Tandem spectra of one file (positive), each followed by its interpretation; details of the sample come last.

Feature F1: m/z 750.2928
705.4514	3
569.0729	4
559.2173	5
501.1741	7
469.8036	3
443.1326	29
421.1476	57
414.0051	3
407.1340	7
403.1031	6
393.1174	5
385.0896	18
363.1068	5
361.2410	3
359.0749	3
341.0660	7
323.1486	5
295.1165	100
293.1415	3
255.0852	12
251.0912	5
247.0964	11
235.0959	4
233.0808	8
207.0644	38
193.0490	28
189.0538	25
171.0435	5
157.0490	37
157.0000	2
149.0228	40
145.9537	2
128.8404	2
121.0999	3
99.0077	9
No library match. No formula scored well. By mass alone: 157.0490 C7H9O4+, 99.0077 C4H3O3+. Observed at 16.8 min.

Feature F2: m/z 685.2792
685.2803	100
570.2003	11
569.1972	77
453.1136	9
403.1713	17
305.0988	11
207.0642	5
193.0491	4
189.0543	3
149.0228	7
Tentative composition C34H46NaO13+. Estimated probability 0.69. Observed at 16.9 min.
Annotated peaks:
- m/z 685.2803 C34H46NaO13+ (precursor)
- m/z 569.1972 C28H34NaO11+
- m/z 453.1136 C22H22NaO9+
- m/z 403.1713 C20H28NaO7+
- m/z 305.0988 C14H18NaO6+
- m/z 207.0642 C11H11O4+
- m/z 193.0491 C10H9O4+
- m/z 149.0228 C8H5O3+

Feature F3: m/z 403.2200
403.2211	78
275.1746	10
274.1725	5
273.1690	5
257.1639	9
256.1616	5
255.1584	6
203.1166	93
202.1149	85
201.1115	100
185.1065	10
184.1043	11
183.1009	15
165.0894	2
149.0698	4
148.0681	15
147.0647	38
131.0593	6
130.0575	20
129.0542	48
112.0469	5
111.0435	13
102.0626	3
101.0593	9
Probably not a sample metabolite as such: magnesium adduct ion, MgC16H35N4O4S+. Estimated probability 0.52. Observed at 16.0 min.

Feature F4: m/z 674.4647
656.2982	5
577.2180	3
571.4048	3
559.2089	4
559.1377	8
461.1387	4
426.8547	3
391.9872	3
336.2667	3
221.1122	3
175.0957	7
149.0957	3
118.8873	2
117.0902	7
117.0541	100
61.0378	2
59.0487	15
Tentative composition C32H68NO13+. Estimated probability 0.51. Observed at 15.5 min.
Annotated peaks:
- m/z 175.0957 C8H15O4+
- m/z 117.0902 C6H13O2+
- m/z 117.0541 C5H9O3+
- m/z 59.0487 C3H7O+

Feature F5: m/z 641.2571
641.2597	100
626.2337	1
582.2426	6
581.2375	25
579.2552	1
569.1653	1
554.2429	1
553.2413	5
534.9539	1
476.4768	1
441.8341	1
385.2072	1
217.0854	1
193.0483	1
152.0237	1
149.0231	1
Likely formula C35H36N4O8 ([M+H]+, ion C35H37N4O8+). Estimated probability 0.80. Observed at 15.5 min.
Annotated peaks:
- m/z 641.2597 C35H37N4O8+ (precursor)
- m/z 581.2375 C33H33N4O6+ (C2H4O2 lost)
- m/z 553.2413 C32H33N4O5+ (C3H4O3 lost)

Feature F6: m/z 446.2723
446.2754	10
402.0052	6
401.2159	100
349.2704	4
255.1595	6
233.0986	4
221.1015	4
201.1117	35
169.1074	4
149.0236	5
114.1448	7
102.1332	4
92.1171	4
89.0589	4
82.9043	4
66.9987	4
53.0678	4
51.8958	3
Tentative composition C22H40NO8+. Estimated probability 0.57. Observed at 15.9 min.
Annotated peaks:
- m/z 446.2754 C22H40NO8+ (precursor)
- m/z 401.2159 C20H33O8+ (C2H7N lost)
- m/z 201.1117 C10H17O4+
- m/z 149.0236 C8H5O3+
- m/z 89.0589 C4H9O2+

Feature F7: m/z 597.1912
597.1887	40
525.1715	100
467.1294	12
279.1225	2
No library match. No formula scored well. Observed at 16.3 min.

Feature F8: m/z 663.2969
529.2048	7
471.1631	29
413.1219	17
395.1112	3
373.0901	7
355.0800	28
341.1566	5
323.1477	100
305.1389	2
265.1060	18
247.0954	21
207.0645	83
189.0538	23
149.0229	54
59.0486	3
Likely formula C34H46O13 ([M+H]+, ion C34H47O13+). Estimated probability 0.82. Observed at 16.9 min.
Annotated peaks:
- m/z 529.2048 C28H33O10+
- m/z 471.1631 C25H27O9+
- m/z 413.1219 C22H21O8+
- m/z 373.0901 C19H17O8+
- m/z 355.0800 C19H15O7+
- m/z 323.1477 C17H23O6+
- m/z 265.1060 C14H17O5+
- m/z 247.0954 C14H15O4+
- m/z 207.0645 C11H11O4+
- m/z 189.0538 C11H9O3+
- m/z 149.0229 C8H5O3+

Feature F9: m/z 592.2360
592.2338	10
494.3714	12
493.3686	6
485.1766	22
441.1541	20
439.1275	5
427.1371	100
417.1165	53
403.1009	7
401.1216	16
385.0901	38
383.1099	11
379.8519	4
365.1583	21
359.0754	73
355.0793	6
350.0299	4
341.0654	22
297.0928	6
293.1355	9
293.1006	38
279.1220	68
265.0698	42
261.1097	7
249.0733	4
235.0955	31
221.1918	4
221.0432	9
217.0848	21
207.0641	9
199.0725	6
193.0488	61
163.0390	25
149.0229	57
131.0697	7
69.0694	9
Tentative composition C29H38NO12+. Estimated probability 0.58. Observed at 16.3 min.
Annotated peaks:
- m/z 592.2338 C29H38NO12+ (precursor)
- m/z 441.1541 C24H25O8+
- m/z 427.1371 C23H23O8+
- m/z 417.1165 C21H21O9+
- m/z 403.1009 C20H19O9+
- m/z 401.1216 C21H21O8+
- m/z 385.0901 C20H17O8+
- m/z 365.1583 C19H25O7+
- m/z 359.0754 C18H15O8+
- m/z 355.0793 C19H15O7+
- m/z 341.0654 C18H13O7+
- m/z 293.1006 C15H17O6+
- m/z 279.1220 C15H19O5+
- m/z 265.0698 C13H13O6+
- m/z 235.0955 C13H15O4+
- m/z 221.0432 C11H9O5+
- m/z 217.0848 C13H13O3+
- m/z 207.0641 C11H11O4+
- m/z 193.0488 C10H9O4+
- m/z 163.0390 C9H7O3+
- m/z 149.0229 C8H5O3+
- m/z 131.0697 C6H11O3+
- m/z 69.0694 C5H9+

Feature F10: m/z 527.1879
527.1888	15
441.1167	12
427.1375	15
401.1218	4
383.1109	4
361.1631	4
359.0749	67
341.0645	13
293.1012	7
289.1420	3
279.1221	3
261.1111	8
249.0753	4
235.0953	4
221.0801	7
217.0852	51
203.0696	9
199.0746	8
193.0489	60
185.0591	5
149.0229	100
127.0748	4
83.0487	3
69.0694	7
Tentative composition C28H31O10+. Estimated probability 0.69. Observed at 16.7 min.
Annotated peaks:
- m/z 527.1888 C28H31O10+ (precursor)
- m/z 441.1167 C23H21O9+ (C5H10O lost)
- m/z 427.1375 C23H23O8+
- m/z 401.1218 C21H21O8+
- m/z 361.1631 C20H25O6+
- m/z 359.0749 C18H15O8+
- m/z 341.0645 C18H13O7+
- m/z 293.1012 C15H17O6+
- m/z 261.1111 C15H17O4+
- m/z 221.0801 C12H13O4+
- m/z 217.0852 C13H13O3+
- m/z 203.0696 C12H11O3+
- m/z 199.0746 C13H11O2+
- m/z 193.0489 C10H9O4+
- m/z 185.0591 C12H9O2+
- m/z 149.0229 C8H5O3+
- m/z 127.0748 C7H11O2+
- m/z 69.0694 C5H9+

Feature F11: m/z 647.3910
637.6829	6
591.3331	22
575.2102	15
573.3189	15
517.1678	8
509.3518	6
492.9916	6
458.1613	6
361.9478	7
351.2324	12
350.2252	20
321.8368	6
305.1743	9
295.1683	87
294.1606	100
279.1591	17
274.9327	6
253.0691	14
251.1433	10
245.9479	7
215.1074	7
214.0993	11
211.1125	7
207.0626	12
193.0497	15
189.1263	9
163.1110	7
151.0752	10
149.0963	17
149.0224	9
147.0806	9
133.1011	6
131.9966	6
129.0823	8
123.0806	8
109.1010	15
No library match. No formula scored well. By mass alone: 163.1110 C11H15O+, 151.0752 C9H11O2+, 149.0224 C8H5O3+, 133.1011 C10H13+, 109.1010 C8H13+. Observed at 15.7 min.

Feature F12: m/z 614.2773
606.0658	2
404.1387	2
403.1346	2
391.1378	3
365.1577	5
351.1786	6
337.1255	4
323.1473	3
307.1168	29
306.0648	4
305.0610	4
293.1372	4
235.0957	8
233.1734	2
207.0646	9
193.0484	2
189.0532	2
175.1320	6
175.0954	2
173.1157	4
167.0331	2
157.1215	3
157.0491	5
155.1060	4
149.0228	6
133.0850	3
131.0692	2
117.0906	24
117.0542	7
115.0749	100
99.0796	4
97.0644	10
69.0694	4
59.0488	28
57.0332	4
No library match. Formula candidates: C29H44NO13+ (90% of fragment height). The first would be C29H40O13 as [M+NH4]+. Assuming C29H44NO13+: fragments: 365.1577 C19H25O7+, 351.1786 C19H27O6+, 307.1168 C16H19O6+, 306.0648 C7H16NO12+, 293.1372 C16H21O5+, 235.0957 C13H15O4+, 207.0646 C11H11O4+, 175.1320 C9H19O3+, 173.1157 C9H17O3+, 157.0491 C7H9O4+, 155.1060 C9H15O2+, 149.0228 C8H5O3+, 117.0906 C6H13O2+, 117.0542 C5H9O3+, 115.0749 C6H11O2+, 97.0644 C6H9O+, 59.0488 C3H7O+, 57.0332 C3H5O+. Observed at 15.8 min.

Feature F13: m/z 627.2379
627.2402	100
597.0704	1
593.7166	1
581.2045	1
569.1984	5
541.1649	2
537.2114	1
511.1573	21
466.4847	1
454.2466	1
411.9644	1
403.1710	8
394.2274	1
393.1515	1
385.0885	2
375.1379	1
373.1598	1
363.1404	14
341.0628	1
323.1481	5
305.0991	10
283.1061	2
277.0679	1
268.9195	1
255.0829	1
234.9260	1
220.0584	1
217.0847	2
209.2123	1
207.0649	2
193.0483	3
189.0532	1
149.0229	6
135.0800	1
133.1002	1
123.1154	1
Likely formula C31H40O12 ([M+Na]+, ion C31H40NaO12+). Estimated probability 0.85. Observed at 15.6 min.
Annotated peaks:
- m/z 627.2402 C31H40NaO12+ (precursor)
- m/z 541.1649 C26H30NaO11+ (C5H10O lost)
- m/z 537.2114 C30H33O9+ (CH7NaO3 lost)
- m/z 403.1710 C20H28NaO7+
- m/z 393.1515 C18H26NaO8+
- m/z 385.0885 C18H18NaO8+
- m/z 373.1598 C19H26NaO6+
- m/z 363.1404 C17H24NaO7+
- m/z 341.0628 C16H14NaO7+
- m/z 323.1481 C17H23O6+
- m/z 305.0991 C14H18NaO6+
- m/z 277.0679 C12H14NaO6+
- m/z 217.0847 C13H13O3+
- m/z 207.0649 C11H11O4+
- m/z 193.0483 C10H9O4+
- m/z 189.0532 C11H9O3+
- m/z 149.0229 C8H5O3+
- m/z 135.0800 C9H11O+
- m/z 133.1002 C10H13+

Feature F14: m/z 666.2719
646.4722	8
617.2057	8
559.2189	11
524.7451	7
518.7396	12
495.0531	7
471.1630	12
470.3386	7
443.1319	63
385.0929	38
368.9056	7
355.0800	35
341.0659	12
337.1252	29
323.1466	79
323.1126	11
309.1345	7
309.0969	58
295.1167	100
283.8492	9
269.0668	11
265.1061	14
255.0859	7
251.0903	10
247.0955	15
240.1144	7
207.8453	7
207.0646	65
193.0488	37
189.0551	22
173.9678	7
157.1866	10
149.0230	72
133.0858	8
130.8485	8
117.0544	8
Likely formula C32H40O14 ([M+NH4]+, ion C32H44NO14+). Estimated probability 0.90. Observed at 15.5 min.
Annotated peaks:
- m/z 471.1630 C25H27O9+
- m/z 443.1319 C23H23O9+
- m/z 355.0800 C19H15O7+
- m/z 295.1167 C15H19O6+
- m/z 269.0668 C15H11NO4+•
- m/z 265.1061 C14H17O5+
- m/z 255.0859 C12H15O6+
- m/z 251.0903 C13H15O5+
- m/z 247.0955 C14H15O4+
- m/z 207.0646 C11H11O4+
- m/z 193.0488 C10H9O4+
- m/z 149.0230 C8H5O3+
- m/z 133.0858 C6H13O3+
- m/z 117.0544 C5H9O3+

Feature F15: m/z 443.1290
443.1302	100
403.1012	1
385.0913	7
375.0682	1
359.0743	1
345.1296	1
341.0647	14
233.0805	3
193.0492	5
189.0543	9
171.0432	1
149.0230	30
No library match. Formula candidates: C21H24NaO9+ (97% of fragment height). The first would be C21H24O9 as [M+Na]+. Assuming C21H24NaO9+: main product ions: 341.0647 C18H13O7+, 233.0805 C13H13O4+, 193.0492 C10H9O4+, 189.0543 C11H9O3+, 149.0230 C8H5O3+. Observed at 15.6 min.

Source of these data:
Source given for the study: environmental samples
Mass spectrometer: LTQ Orbitrap Elite
Run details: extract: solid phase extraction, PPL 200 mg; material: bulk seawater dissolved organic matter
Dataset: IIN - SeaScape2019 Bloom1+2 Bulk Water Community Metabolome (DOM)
